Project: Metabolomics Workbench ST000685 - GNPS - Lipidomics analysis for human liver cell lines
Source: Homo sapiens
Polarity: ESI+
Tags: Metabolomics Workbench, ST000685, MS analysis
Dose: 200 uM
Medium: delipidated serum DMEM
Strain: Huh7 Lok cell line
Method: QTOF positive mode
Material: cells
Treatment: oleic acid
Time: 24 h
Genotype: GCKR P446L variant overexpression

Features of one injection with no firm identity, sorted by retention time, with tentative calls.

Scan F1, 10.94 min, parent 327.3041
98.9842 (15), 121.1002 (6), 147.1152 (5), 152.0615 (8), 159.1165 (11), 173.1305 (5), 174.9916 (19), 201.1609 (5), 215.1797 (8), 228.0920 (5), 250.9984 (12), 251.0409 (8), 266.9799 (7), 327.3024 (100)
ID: By mass alone: 159.1165 C12H15+, 121.1002 C9H13+.

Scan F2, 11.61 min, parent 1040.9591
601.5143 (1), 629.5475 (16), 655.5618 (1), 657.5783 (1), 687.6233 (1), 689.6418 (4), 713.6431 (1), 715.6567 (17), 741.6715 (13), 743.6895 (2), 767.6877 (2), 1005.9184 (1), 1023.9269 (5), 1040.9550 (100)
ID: Likely formula C67H122O6 ([M+NH4]+, ion C67H126NO6+).
Fragment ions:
- m/z 1040.9550 C67H126NO6+ precursor
- m/z 1023.9269 C67H123O6+ (loss of NH3)
- m/z 1005.9184 C67H121O5+ (loss of H2O + NH3)
- m/z 767.6877 C51H91O4+
- m/z 743.6895 C49H91O4+
- m/z 741.6715 C49H89O4+
- m/z 715.6567 C47H87O4+
- m/z 713.6431 C47H85O4+
- m/z 689.6418 C45H85O4+
- m/z 687.6233 C45H83O4+
- m/z 655.5618 C43H75O4+
- m/z 629.5475 C41H73O4+
- m/z 601.5143 C39H69O4+

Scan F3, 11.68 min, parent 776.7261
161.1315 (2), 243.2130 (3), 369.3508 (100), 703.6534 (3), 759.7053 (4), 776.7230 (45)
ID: Tentatively the lipid CE 26:3 (C53H90O2, [M+NH4]+).
Fragment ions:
- m/z 776.7230 C53H94NO2+ precursor
- m/z 369.3508 C27H45+

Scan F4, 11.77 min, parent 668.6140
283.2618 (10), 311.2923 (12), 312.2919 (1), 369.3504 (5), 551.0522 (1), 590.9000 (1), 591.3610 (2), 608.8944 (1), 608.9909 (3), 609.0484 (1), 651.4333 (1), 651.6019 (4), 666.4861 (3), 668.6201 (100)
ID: Candidate ion formulas, none certain: C41H82NO5+ (score 0.12, explains 32%).

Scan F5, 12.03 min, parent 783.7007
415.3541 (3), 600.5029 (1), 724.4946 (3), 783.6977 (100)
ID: Best ion formula, uncertain: C53H92NaO2+. This ion alone may not settle the call.
